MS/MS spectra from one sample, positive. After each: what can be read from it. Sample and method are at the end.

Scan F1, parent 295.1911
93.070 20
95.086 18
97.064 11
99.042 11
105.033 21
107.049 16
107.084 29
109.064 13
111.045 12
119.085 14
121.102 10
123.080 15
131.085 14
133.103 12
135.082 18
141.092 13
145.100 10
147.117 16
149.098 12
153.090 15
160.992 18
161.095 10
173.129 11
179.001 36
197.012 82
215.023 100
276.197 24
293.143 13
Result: Best ion formula, uncertain: C17H27O4+. tR 234 s.

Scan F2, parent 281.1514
107.050 5 C7H7O+
165.070 11 C13H9+
181.066 5 C13H9O+
183.081 13 C13H11O+ (C6H10O lost)
193.063 8 C14H9O+ (C5H12O lost)
195.081 4 C14H11O+ (C5H10O lost)
197.060 26 C13H9O2+ (C6H12 lost)
198.064 6
199.075 12 C13H11O2+ (C6H10 lost)
207.083 9
210.066 6
211.075 100 C14H11O2+ (C5H10 lost)
212.079 6
215.024 6
221.121 4
225.091 22 C15H13O2+ (C4H8 lost)
235.218 6
239.107 11 C16H15O2+ (C3H6 lost)
263.212 25
264.216 4
281.150 8
Result: Ion C19H21O2+, likely [M+H]+ of C19H20O2; structure open. Estimated probability 0.75. tR 247 s.

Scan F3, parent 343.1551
81.070 5 C6H9+
95.048 7 C6H7O+
95.085 4 C7H11+
105.034 95 C7H5O+
106.037 6
107.087 7 C8H11+
109.064 6 C7H9O+
123.044 5 C7H7O2+
123.081 8 C8H11O+
125.060 7 C7H9O2+
131.085 7 C10H11+
133.028 12 C8H5O2+
133.101 6 C10H13+
135.080 6 C9H11O+
137.060 21 C8H9O2+
145.101 6 C11H13+
151.074 4
153.090 10 C9H13O2+
157.101 6 C12H13+
159.081 6 C11H11O+
161.096 4 C11H13O+
163.075 100 C10H11O2+
163.111 5 C11H15O+
164.077 9
166.063 8
221.116 10 C13H17O3+
225.113 5 C12H17O4+
241.098 7
Result: [M+H]+ of C20H22O5; a weak lead is Di(propylene glycol) dibenzoate, CC(COCC(C)OC(=O)c1ccccc1)OC(=O)c1ccccc1 or something close to it. Estimated probability 0.56. tR 248 s.
Possible structures (probability): Di(propylene glycol) dibenzoate, CC(COCC(C)OC(=O)c1ccccc1)OC(=O)c1ccccc1 as [M+H]+: 0.50; [3,5-bis(3-hydroxypropoxy)phenyl]methyl benzoate, O=C(OCc1cc(OCCCO)cc(OCCCO)c1)c1ccccc1 as [M+H-H2O]+: 0.11; 2-(2-benzoyloxypropoxy)propyl benzoate, CC(COC(=O)c1ccccc1)OCC(C)OC(=O)c1ccccc1 as [M+H]+: 0.06; 3-(3-benzoyloxypropoxy)propyl benzoate, O=C(OCCCOCCCOC(=O)c1ccccc1)c1ccccc1 as [M+H]+: 0.05; none of these: 0.28

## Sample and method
Species: Homo sapiens
Acquired on: maXis
Preparation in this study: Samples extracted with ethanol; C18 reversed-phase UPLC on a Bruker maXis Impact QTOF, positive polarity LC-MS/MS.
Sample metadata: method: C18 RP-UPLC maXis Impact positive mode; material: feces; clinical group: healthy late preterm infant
